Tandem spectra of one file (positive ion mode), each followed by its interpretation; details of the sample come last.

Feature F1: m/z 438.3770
89.0595: 1000 | 107.0699: 31 | 133.0855: 769 | 151.0961: 69 = C6H15O4+ | 177.1117: 117 | 195.1223: 53 = C8H19O5+ | 239.1482: 830 = C10H23O6+
ID: Likely formula C23H48O6 ([M+NH4]+, ion C23H52NO6+). Class: Organooxygen compounds. tR 363 s.
Candidates for C23H48O6 [M+NH4]+, with the chance of each: 2-[2-[2-[2-(2-tridecoxyethoxy)ethoxy]ethoxy]ethoxy]ethanol, CCCCCCCCCCCCCOCCOCCOCCOCCOCCO, p=0.20; CCCCCCCCCCCC(C)OCCOCCOCCOCCOCCO (in silico), p=0.11; other, p=0.69

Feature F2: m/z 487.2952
263.0457: 453 = C13H12O4P+ | 319.1081: 554 = C17H20O4P+ | 375.1707: 1000 = C21H28O4P+ | 431.2330: 200 = C25H36O4P+ loss of C4H8
ID: [M+H]+ of C29H43O4P; best candidate, uncertain: CC(C)(C)c1cc2c(c(C(C)(C)C)c1)OP(=O)(O)Oc1c(cc(C(C)(C)C)cc1C(C)(C)C)C2. Class: Organic phosphoric acids and derivatives. tR 355 s.
Candidates for C29H43O4P [M+H]+, with the chance of each: CC(C)(C)c1cc2c(c(C(C)(C)C)c1)OP(=O)(O)Oc1c(cc(C(C)(C)C)cc1C(C)(C)C)C2, p=0.54; CC(C)(C)c1ccc2c(C(C)(C)C)c1Cc1c(C(C)(C)C)ccc(c1C(C)(C)C)OP(=O)(O)O2, p=0.04; COP1(=O)Oc2c(cc(C(C)(C)C)cc2C(C)(C)C)-c2cc(C(C)(C)C)cc(C(C)(C)C)c2O1, p=0.04; CC(C)(C)c1cc2c(c(C(C)(C)C)c1)Cc1c(cc(C(C)(C)C)cc1C(C)(C)C)OP(=O)(O)O2, p=0.04; other, p=0.34

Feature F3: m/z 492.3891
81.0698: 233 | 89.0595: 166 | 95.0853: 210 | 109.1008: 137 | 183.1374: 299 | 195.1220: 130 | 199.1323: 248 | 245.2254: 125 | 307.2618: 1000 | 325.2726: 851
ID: Fragments with one fitting formula: 109.1008 C8H13+, 95.0853 C7H11+, 89.0595 C4H9O2+, 81.0698 C6H9+. Formula: undetermined. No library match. tR 354 s.

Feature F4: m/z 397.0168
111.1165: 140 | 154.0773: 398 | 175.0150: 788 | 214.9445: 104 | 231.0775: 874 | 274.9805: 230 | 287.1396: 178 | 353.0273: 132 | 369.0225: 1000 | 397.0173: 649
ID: Losses from the precursor: CO to 369.0225, CO2 to 353.0273. Fragments with one fitting formula: 111.1165 C8H15+. Formula: undetermined. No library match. tR 365 s.

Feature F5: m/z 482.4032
89.0595: 1000 | 133.0855: 640 | 177.1116: 195 | 195.1220: 43 = C8H19O5+ | 239.1484: 39 | 283.1740: 582 = C12H27O7+
ID: Likely formula C25H52O7 ([M+NH4]+, ion C25H56NO7+). Class: Organooxygen compounds. tR 361 s.
Candidates for C25H52O7 [M+NH4]+, with the chance of each: CCCCCCCCCCCCCOCCOCCOCCOCCOCCOCCO, p=0.27; CCCCCCCCCCCC(C)OCCOCCOCCOCCOCCOCCO (in silico), p=0.08; other, p=0.65

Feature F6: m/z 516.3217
263.0458: 219 | 319.1084: 425 = C19H15N2O3+ | 375.1711: 1000 = C23H23N2O3+ | 431.2333: 436 = C27H31N2O3+ loss of C5H11N | 487.2957: 241 = C31H39N2O3+ loss of CH3N
ID: Tentative composition C32H42N3O3+. This scan alone may not settle the call. tR 355 s.

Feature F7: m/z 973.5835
263.0457: 214 = C13H12O4P+ | 319.1082: 418 = C17H20O4P+ | 375.1709: 1000 = C21H28O4P+ | 431.2332: 435 = C25H36O4P+ | 487.2954: 189
ID: Tentative composition C58H87O8P2+. tR 356 s.
Candidates for C29H43O4P [2M+H]+, with the chance of each: CC(C)(C)c1cc2c(c(C(C)(C)C)c1)OP(=O)(O)Oc1c(cc(C(C)(C)C)cc1C(C)(C)C)C2, p=0.30; other, p=0.70

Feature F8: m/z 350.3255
89.0595: 690 | 107.0700: 40 | 133.0855: 123 | 151.0961: 1000 = C6H15O4+
ID: Tentatively 2-[2-(2-tridecoxyethoxy)ethoxy]ethanol, CCCCCCCCCCCCCOCCOCCOCCO or a related isomer (C19H40O4, [M+NH4]+). Class: Organooxygen compounds. tR 364 s.
Candidates for C19H40O4 [M+NH4]+, with the chance of each: 2-[2-(2-tridecoxyethoxy)ethoxy]ethanol, CCCCCCCCCCCCCOCCOCCOCCO, p=0.50; 2-[2-(2-tridecan-2-yloxyethoxy)ethoxy]ethanol, CCCCCCCCCCCC(C)OCCOCCOCCO, p=0.09; other, p=0.41

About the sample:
Sample origin: Homo sapiens
Mass spectrometer: Q Exactive
This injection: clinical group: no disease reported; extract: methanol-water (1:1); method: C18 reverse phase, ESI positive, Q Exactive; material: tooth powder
Project: phase2 1000 teeth
Tags: Teeth, Stains
